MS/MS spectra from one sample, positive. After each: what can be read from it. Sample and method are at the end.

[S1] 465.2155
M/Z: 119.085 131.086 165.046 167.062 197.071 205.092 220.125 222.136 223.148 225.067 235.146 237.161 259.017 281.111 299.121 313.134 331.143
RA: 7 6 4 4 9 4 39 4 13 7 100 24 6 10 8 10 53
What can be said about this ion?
Fragments with one fitting formula: 131.086 C10H11+, 119.085 C9H11+. Observed at 111 s.

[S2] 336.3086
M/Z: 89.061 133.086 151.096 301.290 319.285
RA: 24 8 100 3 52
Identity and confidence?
Likely Triethylene Glycol Monododecyl Ether, CCCCCCCCCCCCOCCOCCOCCO or a close isomer (C18H38O4, [M+NH4]+). Likely class: Organooxygen compounds. Observed at 109 s.
Assigned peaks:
- 319.285 C18H39O4+
- 151.096 C6H15O4+
Possible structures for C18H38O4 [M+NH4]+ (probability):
- Triethylene Glycol Monododecyl Ether, CCCCCCCCCCCCOCCOCCOCCO (80%)
- 2-[2-[2-(10-methylundecoxy)ethoxy]ethoxy]ethanol, CC(C)CCCCCCCCCOCCOCCOCCO (3%)
- something else (17%)

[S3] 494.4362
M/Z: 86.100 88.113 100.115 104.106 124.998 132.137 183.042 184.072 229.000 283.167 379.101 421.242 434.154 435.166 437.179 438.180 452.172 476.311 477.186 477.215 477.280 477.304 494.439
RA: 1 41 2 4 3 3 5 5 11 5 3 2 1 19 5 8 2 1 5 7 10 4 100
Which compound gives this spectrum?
Fragments with one fitting formula: 104.106 C5H14NO+, 88.113 C5H14N+. Observed at 104 s.

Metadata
Organism: Rattus norvegicus
Study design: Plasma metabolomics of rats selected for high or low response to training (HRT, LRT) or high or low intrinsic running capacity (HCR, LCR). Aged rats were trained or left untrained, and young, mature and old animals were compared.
Run details: strain: low capacity runner (LCR); material: plasma; treatment: untrained control; method: RP LC-QTOF; time: 4 week of age; sex: Male
Title: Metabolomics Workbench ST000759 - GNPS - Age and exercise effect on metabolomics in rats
